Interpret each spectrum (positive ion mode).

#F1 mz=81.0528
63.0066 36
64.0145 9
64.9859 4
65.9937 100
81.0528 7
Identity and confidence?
Tentative composition C5H6N+. What was isolated is the M+1 isotope of that ion. It comes off at 642 s.

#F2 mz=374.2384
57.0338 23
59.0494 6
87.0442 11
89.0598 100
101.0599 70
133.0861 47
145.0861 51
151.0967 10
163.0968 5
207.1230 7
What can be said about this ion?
[M+NH4]+ of C15H32O9; a weak lead is 1,3-bis[2-[2-(2-hydroxyethoxy)ethoxy]ethoxy]propan-2-ol, OCCOCCOCCOCC(O)COCCOCCOCCO or something close to it. Estimated probability 0.51. It comes off at 643 s.
Chance of each structure for C15H32O9 [M+NH4]+: 1,3-bis[2-[2-(2-hydroxyethoxy)ethoxy]ethoxy]propan-2-ol, OCCOCCOCCOCC(O)COCCOCCOCCO, p=0.32; OCCOCCOCC(COCCOCCO)OCCOCCO, p=0.07; OCCOCCOCCOCCOCCOCCOCC(O)CO, p=0.04; not listed, p=0.57
Assigned peaks: 163.0968: C7H15O4+; 151.0967: C6H15O4+; 145.0861: C7H13O3+; 133.0861: C6H13O3+; 101.0599: C5H9O2+; 89.0598: C4H9O2+; 87.0442: C4H7O2+; 59.0494: C3H7O+; 57.0338: C3H5O+

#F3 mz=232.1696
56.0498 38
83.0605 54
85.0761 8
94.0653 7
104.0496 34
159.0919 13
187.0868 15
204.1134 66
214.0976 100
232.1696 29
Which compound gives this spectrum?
Tentative composition C15H22NO+. Another ion of the same compound would help confirm this. Much of the strong signal is not assigned to this ion. It comes off at 645 s.

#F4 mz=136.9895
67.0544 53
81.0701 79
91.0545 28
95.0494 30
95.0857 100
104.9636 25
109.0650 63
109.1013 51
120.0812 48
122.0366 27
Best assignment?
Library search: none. Formula: undetermined. Precursor loses CH4O to 104.9636. It comes off at 643 s.

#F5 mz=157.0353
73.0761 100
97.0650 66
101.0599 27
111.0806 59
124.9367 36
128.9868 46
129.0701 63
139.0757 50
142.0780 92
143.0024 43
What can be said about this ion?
Tentative composition C4H13O2S2+. Another ion of the same compound would help confirm this. It comes off at 643 s.

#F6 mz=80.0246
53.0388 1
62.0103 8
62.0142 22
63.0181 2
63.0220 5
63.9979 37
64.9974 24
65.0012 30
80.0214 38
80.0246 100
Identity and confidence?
Composition C2H7OS+; not identified further. What was isolated is the M+1 isotope of that ion. It comes off at 642 s.

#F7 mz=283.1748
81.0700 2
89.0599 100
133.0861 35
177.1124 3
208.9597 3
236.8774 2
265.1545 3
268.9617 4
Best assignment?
Likely Hexaethylene glycol, OCCOCCOCCOCCOCCOCCO (C12H26O7, [M+H]+). Estimated probability 0.82. It comes off at 642 s.
Chance of each structure for C12H26O7 [M+H]+: Hexaethylene glycol, OCCOCCOCCOCCOCCOCCO, p=0.82; not listed, p=0.18
Assigned peaks: 133.0861: C6H13O3+; 89.0599: C4H9O2+

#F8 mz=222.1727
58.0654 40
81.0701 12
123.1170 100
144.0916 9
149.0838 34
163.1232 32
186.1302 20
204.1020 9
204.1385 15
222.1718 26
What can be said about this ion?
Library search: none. Formula: undetermined. Low-mass fragments fit 163.1232 C10H15N2+, 58.0654 C3H8N+. It comes off at 642 s.

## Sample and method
Instrument: Q Exactive HF
Sample: method: LC-HRMS Q Exactive HF, positive mode; extract: solid-phase extraction (HLB disk), acetonitrile/water 10:90; material: river surface water; setting: river, Luxembourg monitoring
Dataset: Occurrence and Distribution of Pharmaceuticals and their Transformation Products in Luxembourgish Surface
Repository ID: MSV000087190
